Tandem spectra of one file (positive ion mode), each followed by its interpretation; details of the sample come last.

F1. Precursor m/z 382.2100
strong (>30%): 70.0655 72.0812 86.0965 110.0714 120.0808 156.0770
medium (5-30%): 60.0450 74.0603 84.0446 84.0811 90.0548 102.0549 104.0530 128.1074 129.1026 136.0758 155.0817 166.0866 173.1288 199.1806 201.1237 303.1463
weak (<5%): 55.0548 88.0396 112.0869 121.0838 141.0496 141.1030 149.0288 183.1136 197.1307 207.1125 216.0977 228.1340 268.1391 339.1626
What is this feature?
Ion formula probably C17H28N5O5+. Another ion of the same compound would help confirm this. Retention time: 61 s.
Peak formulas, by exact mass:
  60.0450 C2H6NO+
  70.0655 C4H8N+
  72.0812 C4H10N+
  74.0603 C3H8NO+
  84.0446 C4H6NO+
  84.0811 C5H10N+
  86.0965 C5H12N+
  90.0548 C3H8NO2+
  102.0549 C4H8NO2+
  110.0714 C5H8N3+
  120.0808 C8H10N+
  128.1074 C7H14NO+
  136.0758 C8H10NO+
  141.1030 C7H13N2O+
  155.0817 C7H11N2O2+
  156.0770 C6H10N3O2+
  166.0866 C9H12NO2+
  173.1288 C8H17N2O2+
  183.1136 C9H15N2O2+
  199.1806 C11H23N2O+
  201.1237 C9H17N2O3+
  303.1463 C15H19N4O3+ (loss of C2H9NO2)

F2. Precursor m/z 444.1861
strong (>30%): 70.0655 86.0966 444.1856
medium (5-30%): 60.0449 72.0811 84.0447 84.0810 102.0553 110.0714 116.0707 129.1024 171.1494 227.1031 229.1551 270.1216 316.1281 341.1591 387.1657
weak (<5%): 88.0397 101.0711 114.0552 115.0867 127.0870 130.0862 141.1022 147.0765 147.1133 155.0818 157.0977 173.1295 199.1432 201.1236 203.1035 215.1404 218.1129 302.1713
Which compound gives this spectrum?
Likely formula C19H27N5O6 ([M+Na]+, ion C19H27N5NaO6+). Class: Polypeptides. Retention time: 62 s.
Peak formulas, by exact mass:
  60.0449 C2H6NO+
  70.0655 C4H8N+
  72.0811 C4H10N+
  84.0447 C4H6NO+
  84.0810 C5H10N+
  86.0966 C5H12N+
  88.0397 C3H6NO2+
  101.0711 C4H9N2O+
  102.0553 C4H8NO2+
  110.0714 C5H8N3+
  115.0867 C5H11N2O+
  116.0707 C5H10NO2+
  127.0870 C6H11N2O+
  141.1022 C7H13N2O+
  147.0765 C5H11N2O3+
  147.1133 C6H15N2O2+
  155.0818 C7H11N2O2+
  157.0977 C7H13N2O2+
  171.1494 C9H19N2O+
  201.1236 C9H17N2O3+
  227.1031 C10H15N2O4+
  229.1551 C11H21N2O3+
  270.1216 C13H17N3NaO2+
  302.1713 C13H24N3O5+
  316.1281 C14H19N3NaO4+
  341.1591 C16H22N4NaO3+
  444.1856 C19H27N5NaO6+ (precursor)

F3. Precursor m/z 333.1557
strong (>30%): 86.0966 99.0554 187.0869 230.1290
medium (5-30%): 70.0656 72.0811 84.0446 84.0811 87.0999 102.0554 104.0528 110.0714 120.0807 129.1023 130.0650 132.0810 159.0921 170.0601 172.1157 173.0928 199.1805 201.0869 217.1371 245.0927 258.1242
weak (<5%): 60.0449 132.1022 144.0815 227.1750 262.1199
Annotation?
Likely CC(N)C(=O)NC(Cc1c[nH]c2ccccc12)C(=O)NCC(=O)O or a close isomer (C16H20N4O4, [M+H]+). Class: Polypeptides. Retention time: 63 s.
Possible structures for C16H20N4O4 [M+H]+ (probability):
  CC(N)C(=O)NC(Cc1c[nH]c2ccccc12)C(=O)NCC(=O)O 74%
  something else 26%
Peak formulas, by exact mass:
  70.0656 C4H8N+
  72.0811 C4H10N+
  84.0446 C4H6NO+
  84.0811 C5H10N+
  86.0966 C5H12N+
  99.0554 C4H7N2O+
  102.0554 C4H8NO2+
  110.0714 C5H8N3+
  120.0807 C8H10N+
  130.0650 C9H8N+
  132.0810 C9H10N+
  159.0921 C10H11N2+
  170.0601 C11H8NO+
  173.0928 C7H13N2O3+
  187.0869 C11H11N2O+
  201.0869 C8H13N2O4+
  230.1290 C13H16N3O+
  245.0927 C13H13N2O3+ (loss of C3H8N2O)
  258.1242 C14H16N3O2+ (loss of C2H5NO2)
  262.1199 C13H16N3O3+ (loss of C3H5NO)

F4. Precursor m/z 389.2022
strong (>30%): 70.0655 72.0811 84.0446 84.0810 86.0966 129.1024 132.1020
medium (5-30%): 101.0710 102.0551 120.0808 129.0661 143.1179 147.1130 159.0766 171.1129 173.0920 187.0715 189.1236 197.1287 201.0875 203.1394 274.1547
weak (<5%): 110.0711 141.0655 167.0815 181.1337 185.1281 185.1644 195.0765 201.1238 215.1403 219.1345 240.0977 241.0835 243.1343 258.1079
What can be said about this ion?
Likely formula C16H28N4O7 ([M+H]+, ion C16H29N4O7+). This scan alone may not settle the call. Retention time: 63 s.
Peak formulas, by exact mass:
  70.0655 C4H8N+
  72.0811 C4H10N+
  84.0446 C4H6NO+
  84.0810 C5H10N+
  86.0966 C5H12N+
  101.0710 C4H9N2O+
  102.0551 C4H8NO2+
  110.0711 C5H8N3+
  120.0808 C8H10N+
  129.0661 C5H9N2O2+
  132.1020 C6H14NO2+
  141.0655 C6H9N2O2+
  143.1179 C7H15N2O+
  147.1130 C6H15N2O2+
  159.0766 C6H11N2O3+
  167.0815 C8H11N2O2+
  171.1129 C8H15N2O2+
  173.0920 C7H13N2O3+
  185.1281 C9H17N2O2+
  185.1644 C10H21N2O+
  187.0715 C7H11N2O4+
  189.1236 C8H17N2O3+
  195.0765 C9H11N2O3+
  197.1287 C10H17N2O2+
  201.0875 C8H13N2O4+
  201.1238 C9H17N2O3+
  203.1394 C9H19N2O3+
  215.1403 C10H19N2O3+
  219.1345 C9H19N2O4+
  243.1343 C11H19N2O4+
  258.1079 C10H16N3O5+
  274.1547 C15H20N3O2+

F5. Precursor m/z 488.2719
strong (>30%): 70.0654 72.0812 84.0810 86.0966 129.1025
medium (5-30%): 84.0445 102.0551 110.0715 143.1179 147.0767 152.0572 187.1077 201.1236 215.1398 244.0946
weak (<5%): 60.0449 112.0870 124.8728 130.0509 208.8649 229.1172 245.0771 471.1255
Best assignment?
Ion formula probably C21H38N5O8+. Retention time: 63 s.
Peak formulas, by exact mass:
  60.0449 C2H6NO+
  70.0654 C4H8N+
  72.0812 C4H10N+
  84.0445 C4H6NO+
  84.0810 C5H10N+
  86.0966 C5H12N+
  102.0551 C4H8NO2+
  110.0715 C5H8N3+
  112.0870 C5H10N3+
  130.0509 C5H8NO3+
  143.1179 C7H15N2O+
  147.0767 C5H11N2O3+
  152.0572 C5H6N5O+
  187.1077 C8H15N2O3+
  201.1236 C9H17N2O3+
  215.1398 C10H19N2O3+
  245.0771 C9H13N2O6+

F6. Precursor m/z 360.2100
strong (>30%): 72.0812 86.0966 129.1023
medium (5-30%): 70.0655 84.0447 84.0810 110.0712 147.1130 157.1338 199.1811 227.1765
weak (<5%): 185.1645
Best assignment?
Formula candidates: C20H30N3OS+ 0.16. Small ions: 157.1338 C8H17N2O+, 147.1130 C6H15N2O2+, 110.0712 C5H8N3+, 86.0966 C5H12N+, 84.0810 C5H10N+, 84.0447 C4H6NO+, 72.0812 C4H10N+, 70.0655 C4H8N+. Possible markers: 86.0966 (leucine or isoleucine immonium), 84.0810 (lysine or pipecolate immonium), 70.0655 (proline immonium). Retention time: 64 s.

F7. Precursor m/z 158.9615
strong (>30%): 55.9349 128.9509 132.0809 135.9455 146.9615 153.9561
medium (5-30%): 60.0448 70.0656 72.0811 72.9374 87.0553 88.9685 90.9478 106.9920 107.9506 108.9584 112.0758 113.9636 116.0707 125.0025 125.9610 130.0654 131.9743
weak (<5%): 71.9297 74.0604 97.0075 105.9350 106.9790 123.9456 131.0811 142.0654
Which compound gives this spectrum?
Likely inorganic or metal-containing ion. Retention time: 65 s.

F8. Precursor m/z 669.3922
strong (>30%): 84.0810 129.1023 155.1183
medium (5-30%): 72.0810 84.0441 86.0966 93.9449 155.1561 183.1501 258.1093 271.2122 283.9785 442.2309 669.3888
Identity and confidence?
Small ions: 155.1183 C8H15N2O+, 86.0966 C5H12N+, 84.0810 C5H10N+, 84.0441 C4H6NO+, 72.0810 C4H10N+. Possible markers: 84.0810 (lysine or pipecolate immonium). Retention time: 65 s.

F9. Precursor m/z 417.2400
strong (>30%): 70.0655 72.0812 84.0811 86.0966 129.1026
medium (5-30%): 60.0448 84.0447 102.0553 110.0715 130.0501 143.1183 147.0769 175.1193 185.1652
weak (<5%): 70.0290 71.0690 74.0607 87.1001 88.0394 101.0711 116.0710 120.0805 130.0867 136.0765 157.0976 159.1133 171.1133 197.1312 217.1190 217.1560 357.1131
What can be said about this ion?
Formula candidates: C23H33N2O5+ 0.14. Small ions: 147.0769 C5H11N2O3+, 143.1183 C7H15N2O+, 130.0501 C5H8NO3+, 110.0715 C5H8N3+, 102.0553 C4H8NO2+, 86.0966 C5H12N+, 84.0811 C5H10N+, 84.0447 C4H6NO+, 72.0812 C4H10N+, 70.0655 C4H8N+, 60.0448 C2H6NO+. Possible markers: 86.0966 (leucine or isoleucine immonium), 84.0811 (lysine or pipecolate immonium), 70.0655 (proline immonium). Retention time: 66 s.

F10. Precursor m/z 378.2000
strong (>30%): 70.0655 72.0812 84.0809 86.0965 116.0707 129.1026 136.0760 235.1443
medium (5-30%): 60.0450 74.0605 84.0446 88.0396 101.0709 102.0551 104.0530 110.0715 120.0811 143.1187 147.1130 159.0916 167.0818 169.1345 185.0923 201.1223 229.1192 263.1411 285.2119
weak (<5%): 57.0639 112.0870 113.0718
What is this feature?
Ion formula probably C17H29N3NaO5+. Another ion of the same compound would help confirm this. Retention time: 68 s.
Peak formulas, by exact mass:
  60.0450 C2H6NO+
  70.0655 C4H8N+
  72.0812 C4H10N+
  74.0605 C3H8NO+
  84.0446 C4H6NO+
  84.0809 C5H10N+
  86.0965 C5H12N+
  88.0396 C3H6NO2+
  101.0709 C4H9N2O+
  102.0551 C4H8NO2+
  110.0715 C5H8N3+
  112.0870 C5H10N3+
  113.0718 C5H9N2O+
  116.0707 C5H10NO2+
  120.0811 C8H10N+
  136.0760 C8H10NO+
  143.1187 C7H15N2O+
  147.1130 C6H15N2O2+
  159.0916 C10H11N2+
  167.0818 C8H11N2O2+
  169.1345 C9H17N2O+
  185.0923 C8H13N2O3+
  235.1443 C13H19N2O2+

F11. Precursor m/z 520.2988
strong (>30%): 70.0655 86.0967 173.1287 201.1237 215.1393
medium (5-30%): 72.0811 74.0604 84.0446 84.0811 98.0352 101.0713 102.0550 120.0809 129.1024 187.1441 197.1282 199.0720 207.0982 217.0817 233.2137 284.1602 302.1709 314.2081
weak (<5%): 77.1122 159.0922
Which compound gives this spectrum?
Likely formula C22H41N5O9 ([M+H]+, ion C22H42N5O9+). Retention time: 69 s.
Peak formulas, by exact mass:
  70.0655 C4H8N+
  72.0811 C4H10N+
  74.0604 C3H8NO+
  84.0446 C4H6NO+
  84.0811 C5H10N+
  86.0967 C5H12N+
  98.0352 C3H4N3O+
  101.0713 C4H9N2O+
  102.0550 C4H8NO2+
  120.0809 C8H10N+
  159.0922 C10H11N2+
  173.1287 C8H17N2O2+
  187.1441 C9H19N2O2+
  197.1282 C10H17N2O2+
  199.0720 C8H11N2O4+
  201.1237 C9H17N2O3+
  207.0982 C7H15N2O5+
  215.1393 C10H19N2O3+
  217.0817 C8H13N2O5+
  284.1602 C13H22N3O4+
  302.1709 C13H24N3O5+
  314.2081 C15H28N3O4+

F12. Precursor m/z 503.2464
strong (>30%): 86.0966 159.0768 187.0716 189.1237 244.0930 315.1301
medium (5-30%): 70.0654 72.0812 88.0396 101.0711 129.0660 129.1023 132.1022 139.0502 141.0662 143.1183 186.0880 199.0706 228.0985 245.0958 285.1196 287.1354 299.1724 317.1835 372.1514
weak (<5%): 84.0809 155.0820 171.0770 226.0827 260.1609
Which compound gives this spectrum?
Likely formula C20H34N6O9 ([M+H]+, ion C20H35N6O9+). Retention time: 71 s.
Peak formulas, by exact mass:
  70.0654 C4H8N+
  72.0812 C4H10N+
  86.0966 C5H12N+
  88.0396 C3H6NO2+
  101.0711 C4H9N2O+
  129.0660 C5H9N2O2+
  132.1022 C6H14NO2+
  139.0502 C6H7N2O2+
  141.0662 C6H9N2O2+
  143.1183 C7H15N2O+
  155.0820 C7H11N2O2+
  159.0768 C6H11N2O3+
  186.0880 C7H12N3O3+
  187.0716 C7H11N2O4+
  189.1237 C8H17N2O3+
  228.0985 C9H14N3O4+
  244.0930 C9H14N3O5+
  299.1724 C13H23N4O4+
  315.1301 C12H19N4O6+
  372.1514 C14H22N5O7+

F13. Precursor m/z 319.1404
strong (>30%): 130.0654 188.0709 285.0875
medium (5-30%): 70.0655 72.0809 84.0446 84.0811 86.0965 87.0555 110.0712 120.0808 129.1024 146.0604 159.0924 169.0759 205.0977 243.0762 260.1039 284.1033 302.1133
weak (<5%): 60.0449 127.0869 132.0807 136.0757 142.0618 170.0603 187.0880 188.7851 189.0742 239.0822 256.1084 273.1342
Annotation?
Likely Asn-Trp, NC(=O)CC(N)C(=O)NC(Cc1c[nH]c2ccccc12)C(=O)O or a close isomer (C15H18N4O4, [M+H]+). Class: Carboxylic acids and derivatives. Retention time: 74 s.
Possible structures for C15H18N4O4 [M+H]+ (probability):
  Asn-Trp, NC(=O)CC(N)C(=O)NC(Cc1c[nH]c2ccccc12)C(=O)O 74%
  something else 26%
Peak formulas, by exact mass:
  60.0449 C2H6NO+
  70.0655 C4H8N+
  72.0809 C4H10N+
  84.0446 C4H6NO+
  84.0811 C5H10N+
  86.0965 C5H12N+
  87.0555 C3H7N2O+
  110.0712 C5H8N3+
  120.0808 C8H10N+
  130.0654 C9H8N+
  146.0604 C9H8NO+
  159.0924 C10H11N2+
  169.0759 C11H9N2+
  188.0709 C11H10NO2+
  205.0977 C11H13N2O2+
  239.0822 C14H11N2O2+ (loss of CH8N2O2)
  243.0762 C13H11N2O3+ (loss of C2H8N2O)
  260.1039 C13H14N3O3+ (loss of C2H5NO)
  273.1342 C14H17N4O2+ (loss of CH2O2)
  284.1033 C15H14N3O3+ (loss of H2O + NH3)
  302.1133 C15H16N3O4+ (loss of NH3)

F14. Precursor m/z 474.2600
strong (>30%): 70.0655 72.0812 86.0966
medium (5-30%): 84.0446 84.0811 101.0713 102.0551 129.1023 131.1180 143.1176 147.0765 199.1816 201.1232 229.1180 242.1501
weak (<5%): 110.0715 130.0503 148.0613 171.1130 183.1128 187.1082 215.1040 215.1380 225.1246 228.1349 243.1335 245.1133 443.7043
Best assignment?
Formula candidates: C25H36N3O6+ 0.42. Small ions: 147.0765 C5H11N2O3+, 131.1180 C6H15N2O+, 102.0551 C4H8NO2+, 101.0713 C4H9N2O+, 86.0966 C5H12N+, 84.0811 C5H10N+, 84.0446 C4H6NO+, 72.0812 C4H10N+, 70.0655 C4H8N+. Possible markers: 86.0966 (leucine or isoleucine immonium), 70.0655 (proline immonium). Retention time: 74 s.

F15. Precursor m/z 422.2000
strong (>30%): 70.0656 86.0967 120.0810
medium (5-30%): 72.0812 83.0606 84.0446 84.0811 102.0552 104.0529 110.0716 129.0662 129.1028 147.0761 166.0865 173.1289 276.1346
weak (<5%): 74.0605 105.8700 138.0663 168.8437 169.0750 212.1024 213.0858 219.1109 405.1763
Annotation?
Formula candidates: C14H28N7O8+ 0.15. Small ions: 173.1289 C8H17N2O2+, 147.0761 C5H11N2O3+, 129.0662 C5H9N2O2+, 120.0810 C8H10N+, 102.0552 C4H8NO2+, 86.0967 C5H12N+, 84.0811 C5H10N+, 84.0446 C4H6NO+, 83.0606 C4H7N2+, 72.0812 C4H10N+, 70.0656 C4H8N+. Possible markers: 120.0810 (phenylalanine immonium), 86.0967 (leucine or isoleucine immonium), 84.0811 (lysine or pipecolate immonium). Retention time: 75 s.

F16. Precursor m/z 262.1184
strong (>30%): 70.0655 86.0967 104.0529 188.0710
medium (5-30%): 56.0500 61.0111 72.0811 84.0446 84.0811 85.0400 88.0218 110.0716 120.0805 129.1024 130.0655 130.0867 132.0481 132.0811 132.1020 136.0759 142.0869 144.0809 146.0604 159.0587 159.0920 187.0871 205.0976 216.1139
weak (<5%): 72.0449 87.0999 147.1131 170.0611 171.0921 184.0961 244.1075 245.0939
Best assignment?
Likely Glycyl-tryptophan, NCC(=O)NC(Cc1c[nH]c2ccccc12)C(=O)O or a close isomer (C13H15N3O3, [M+H]+). Class: Carboxylic acids and derivatives. Retention time: 75 s.
Possible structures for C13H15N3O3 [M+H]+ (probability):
  Glycyl-tryptophan, NCC(=O)NC(Cc1c[nH]c2ccccc12)C(=O)O 74%
  something else 26%
Peak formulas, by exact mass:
  56.0500 C3H6N+
  70.0655 C4H8N+
  72.0449 C3H6NO+
  72.0811 C4H10N+
  84.0446 C4H6NO+
  84.0811 C5H10N+
  85.0400 C3H5N2O+
  86.0967 C5H12N+
  110.0716 C5H8N3+
  120.0805 C8H10N+
  130.0655 C9H8N+
  130.0867 C6H12NO2+
  132.0811 C9H10N+
  136.0759 C8H10NO+
  142.0869 C7H12NO2+
  144.0809 C10H10N+
  146.0604 C9H8NO+
  159.0920 C10H11N2+
  187.0871 C11H11N2O+ (loss of C2H5NO2)
  188.0710 C11H10NO2+ (loss of C2H6N2O)
  205.0976 C11H13N2O2+ (loss of C2H3NO)
  216.1139 C12H14N3O+ (loss of CH2O2)
  244.1075 C13H14N3O2+ (loss of H2O)

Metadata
Species: Mus musculus
Acquired on: Q Exactive
Sample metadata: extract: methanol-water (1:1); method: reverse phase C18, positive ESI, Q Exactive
Data set: ABX 3D Mouse Plates 1-16
